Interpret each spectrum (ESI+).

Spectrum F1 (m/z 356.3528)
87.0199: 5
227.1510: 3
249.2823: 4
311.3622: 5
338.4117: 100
Tentative composition C22H46NO2+. Much of the strong signal is not assigned to this ion. Eluted at 22.4 min.

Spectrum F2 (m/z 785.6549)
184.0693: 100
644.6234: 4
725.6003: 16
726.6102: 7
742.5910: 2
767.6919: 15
Tentative composition C45H90N2O6P+. This scan alone may not settle the call. Eluted at 22.4 min.

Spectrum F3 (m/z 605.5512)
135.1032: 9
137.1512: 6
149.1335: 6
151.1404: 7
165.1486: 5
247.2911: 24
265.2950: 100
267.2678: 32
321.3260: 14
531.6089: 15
Tentative composition C39H73O4+. Much of the strong signal is not assigned to this ion. Eluted at 22.5 min.

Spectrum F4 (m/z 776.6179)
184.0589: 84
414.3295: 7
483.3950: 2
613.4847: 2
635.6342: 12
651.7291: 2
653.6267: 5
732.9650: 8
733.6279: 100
Tentative composition C43H87NO8P+. This scan alone may not settle the call. Much of the strong signal is not assigned to this ion. Eluted at 22.6 min.

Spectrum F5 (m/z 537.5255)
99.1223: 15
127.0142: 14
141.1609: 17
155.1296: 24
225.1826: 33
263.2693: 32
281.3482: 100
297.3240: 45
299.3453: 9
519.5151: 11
Neutral losses: H2O to 519.5151. Small ions: 155.1296 C7H15N4+. Eluted at 22.7 min.

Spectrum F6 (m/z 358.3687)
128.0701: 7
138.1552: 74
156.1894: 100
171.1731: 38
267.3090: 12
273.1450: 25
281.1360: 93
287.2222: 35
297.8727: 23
Tentative composition C22H48NO2+. Much of the strong signal is not assigned to this ion. Eluted at 22.7 min.

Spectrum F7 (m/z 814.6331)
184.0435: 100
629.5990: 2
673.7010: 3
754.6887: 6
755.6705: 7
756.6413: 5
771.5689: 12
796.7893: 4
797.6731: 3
The ion is C46H89NO8P+. This scan alone may not settle the call. Eluted at 22.8 min.

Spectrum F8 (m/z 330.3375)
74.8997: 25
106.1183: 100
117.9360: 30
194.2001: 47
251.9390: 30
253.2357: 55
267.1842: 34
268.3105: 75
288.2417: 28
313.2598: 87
Tentative composition C20H44NO2+. Much of the strong signal is not assigned to this ion. Eluted at 22.8 min.

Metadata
Sample origin: Homo sapiens
Instrument: LTQ Orbitrap Velos
Sample: material: cells; strain: HEK293T; treatment: viral protein NSP4 plasmid; time: 48 h
Data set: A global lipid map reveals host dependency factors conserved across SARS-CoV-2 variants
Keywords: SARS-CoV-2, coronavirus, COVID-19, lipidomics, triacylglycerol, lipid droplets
